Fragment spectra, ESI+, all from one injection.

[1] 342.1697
342.1699, 55 [C20H24NO4+ precursor]; 298.1145, 74; 297.1118, 475 [C18H17O4+ loss of C2H7N]; 282.0882, 67; 266.0897, 172; 265.0856, 999 [C17H13O3+ loss of C3H11NO]; 250.0623, 50; 238.0944, 32
237.0907, 191 [C16H13O2+]; 234.0648, 40; 233.0593, 184; 222.0671, 35; 205.0646, 74
Interpretation: The ion is C20H24NO4+. Class: Aporphines. Estimated probability 1.00. tR 211 s.
Ranked candidates for C20H23NO4 [M+H]+: 0.30 Magnoflorine, COc1cc2c3c(c1[O-])-c1c(ccc(OC)c1O)CC3[N+](C)(C)CC2; 0.70 not listed

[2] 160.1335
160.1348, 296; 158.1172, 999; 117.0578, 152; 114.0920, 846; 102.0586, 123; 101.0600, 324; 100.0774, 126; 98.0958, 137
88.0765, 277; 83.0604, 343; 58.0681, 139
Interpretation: Best ion formula, uncertain: C8H18NO2+. tR 23 s.

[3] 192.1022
192.1023, 999 [C11H14NO2+ precursor]; 181.0735, 341; 174.0987, 82; 164.0728, 75; 150.0914, 552 [C9H12NO+ loss of C2H2O]; 138.0713, 66; 135.0453, 135 [C8H7O2+ loss of C3H7N]; 134.0605, 347 [C8H8NO+ loss of C3H6O]
132.0837, 66; 122.0594, 162 [C7H8NO+ loss of C4H6O]; 117.0484, 62; 108.0811, 163 [C7H10N+ loss of C4H4O2]; 107.0486, 178 [C7H7O+ loss of C4H7NO]; 106.0651, 81 [C7H8N+ loss of C4H6O2]
Interpretation: The ion is C11H14NO2+. Class: Pyridines and derivatives. A better scan would help confirm this. Estimated probability 0.98. tR 164 s.

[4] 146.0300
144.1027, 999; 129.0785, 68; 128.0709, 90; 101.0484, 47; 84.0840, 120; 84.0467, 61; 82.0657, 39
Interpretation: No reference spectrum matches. No formula scored well. tR 14 s.

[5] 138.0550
138.0544, 999 [C7H8NO2+ precursor]; 120.0378, 88; 119.0356, 859; 111.0380, 58; 110.0356, 726 [C6H6O2+•]; 96.0451, 456 [C5H6NO+ loss of C2H2O]; 94.0656, 558 [C6H8N+ loss of CO2]; 94.0413, 161 [C6H6O+•]
93.0577, 194 [C6H7N+•]; 92.0508, 86; 92.0255, 85; 82.0412, 108; 79.0422, 94 [C5H5N+•]; 78.0355, 366
Interpretation: The ion is C7H8NO2+. Class: Pyridines and derivatives. Estimated probability 1.00. tR 20 s.

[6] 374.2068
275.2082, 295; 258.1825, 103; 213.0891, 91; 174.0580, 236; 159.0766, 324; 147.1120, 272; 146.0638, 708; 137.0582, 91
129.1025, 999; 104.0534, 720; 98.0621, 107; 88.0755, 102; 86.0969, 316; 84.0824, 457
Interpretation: Best ion formula, uncertain: C20H28N3O4+. Another ion of the same compound would help confirm this. Some main peaks are unassigned, so the spectrum may be mixed. tR 192 s.

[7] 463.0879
445.1133, 36; 427.1016, 55; 343.0800, 158; 313.0722, 62 [C17H13O6+]; 303.0474, 132; 288.0572, 200; 287.0548, 999 [C15H11O6+]; 153.1272, 46
136.0763, 63
Interpretation: The ion is C21H19O12+. Class: Flavonoids. A better scan would help confirm this. Estimated probability 0.97. tR 233 s.
Ranked candidates: 0.09 O=C(O)C1OC(Oc2cc3c(O)cc(O)cc3[o+]c2-c2ccc(O)c(O)c2)C(O)C(O)C1O as [M]+; 0.05 O=C(O)C1OC(Oc2cc(O)c3cc(O)c(-c4ccc(O)c(O)c4)[o+]c3c2)C(O)C(O)C1O as [M]+; 0.03 Luteolin 7-glucuronide, O=C(O)C1OC(Oc2cc(O)c3c(=O)cc(-c4ccc(O)c(O)c4)oc3c2)C(O)C(O)C1O as [M+H]+; 0.83 not listed

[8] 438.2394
438.2398, 145 [C25H32N3O4+ precursor]; 436.2279, 74; 348.1160, 63; 293.2063, 74; 292.2015, 399 [C16H26N3O2+]; 275.1788, 172; 218.1168, 68; 205.1060, 70
204.1012, 697; 203.1192, 43 [C12H15N2O+]; 148.0468, 151; 147.0444, 999 [C9H7O2+ coumaroyl acylium]; 136.0772, 72; 119.0493, 69 [C8H7O+ (*C=Cc1ccc(O)cc1)]
Interpretation: Likely Dicoumaroyl Spermidine, O=C(C=Cc1ccc(O)cc1)NCCCCNCCCNC(=O)C=Cc1ccc(O)cc1 (C25H31N3O4, [M+H]+). Estimated probability 0.78. tR 228 s.
Ranked candidates for C25H31N3O4 [M+H]+: 0.78 Dicoumaroyl Spermidine, O=C(C=Cc1ccc(O)cc1)NCCCCNCCCNC(=O)C=Cc1ccc(O)cc1; 0.07 O=C1CC(c2ccc(O)cc2)NCCCN(C(=O)C=Cc2ccc(O)cc2)CCCCN1; 0.15 not listed

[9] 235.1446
148.0492, 55; 147.0443, 999 [C9H7O2+ loss of C4H12N2]; 135.0320, 71; 120.0808, 115 [C8H10N+]; 119.0502, 363 [C8H7O+]
Interpretation: [M+H]+ of C13H18N2O2; best candidate, uncertain: Coumaroyl putrescin, NCCCCNC(=O)C=Cc1ccc(O)cc1. Class: Cinnamic acids and derivatives. Estimated probability 0.57. tR 65 s.
Ranked candidates for C13H18N2O2 [M+H]+: 0.57 Coumaroyl putrescin, NCCCCNC(=O)C=Cc1ccc(O)cc1; 0.43 not listed

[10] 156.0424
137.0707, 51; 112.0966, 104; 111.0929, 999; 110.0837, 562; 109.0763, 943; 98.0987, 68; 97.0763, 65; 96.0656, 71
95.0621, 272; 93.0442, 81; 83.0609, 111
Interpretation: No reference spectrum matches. No formula scored well. tR 17 s.

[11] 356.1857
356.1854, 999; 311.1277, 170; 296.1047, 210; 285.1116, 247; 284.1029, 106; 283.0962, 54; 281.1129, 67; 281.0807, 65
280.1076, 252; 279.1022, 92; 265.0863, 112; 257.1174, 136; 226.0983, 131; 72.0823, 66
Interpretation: The ion is C21H26NO4+. tR 203 s.

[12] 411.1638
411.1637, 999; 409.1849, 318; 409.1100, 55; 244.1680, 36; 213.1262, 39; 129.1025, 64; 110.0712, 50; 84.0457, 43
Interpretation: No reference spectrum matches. No formula scored well. Small ions: 129.1025 C6H13N2O+, 110.0712 C5H8N3+. tR 190 s.

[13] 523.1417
523.1432, 999 [C22H28NaO13+ precursor]; 341.1370, 36 [C18H22NaO5+]; 331.0949, 126; 215.0314, 133 [C10H8NaO4+]; 140.0718, 37
Interpretation: Likely COc1cc2ccc(=O)oc2cc1OC1OC(COC2OC(C)C(O)C(O)C2O)C(O)C(O)C1O or a close isomer (C22H28O13, [M+Na]+). Class: Coumarins and derivatives. Estimated probability 0.78. tR 184 s.
Ranked candidates for C22H28O13 [M+Na]+: 0.42 COc1cc2ccc(=O)oc2cc1OC1OC(COC2OC(C)C(O)C(O)C2O)C(O)C(O)C1O; 0.12 COc1cc(OC2OC(COC3OC(C)C(O)C(O)C3O)C(O)C(O)C2O)c2oc(=O)ccc2c1; 0.06 COc1cc2ccc(=O)oc2cc1OC1OC(CO)C(O)C(O)C1OC1OC(C)C(O)C(O)C1O; 0.03 COc1cc2ccc(=O)oc2cc1OC1OC(COC2OC(CO)C(O)C(O)C2O)CC(O)C1O (in silico); 0.37 not listed

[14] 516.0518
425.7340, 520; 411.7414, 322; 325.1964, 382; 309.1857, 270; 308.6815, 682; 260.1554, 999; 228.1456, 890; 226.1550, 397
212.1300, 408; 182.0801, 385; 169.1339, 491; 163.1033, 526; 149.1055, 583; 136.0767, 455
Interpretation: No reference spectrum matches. No formula scored well. Small ions: 169.1339 C9H17N2O+, 136.0767 C8H10NO+. tR 226 s.

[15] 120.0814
120.0791, 109; 118.0862, 74; 118.0657, 116; 105.0455, 179; 104.0597, 164; 103.0550, 999 [C8H7+ loss of NH3]; 102.0461, 105 [C8H6+•]; 95.0480, 77
92.0569, 69; 91.0562, 355; 77.0406, 102; 58.0676, 65
Interpretation: The ion is C8H10N+. A better scan would help confirm this. Estimated probability 0.94. tR 28 s.

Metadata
Source given for the study: food metagenome
Instrument: maXis
Sample: extract: ethanol-water (19:1); method: C18 reverse phase UHPLC, ESI positive, Bruker maXis impact HD; material: Octopus_cooked_NS_as_to_cooking_method; setting: solid material, frozen
Study: GFOP - Food - Beverage - Data set 1
Repository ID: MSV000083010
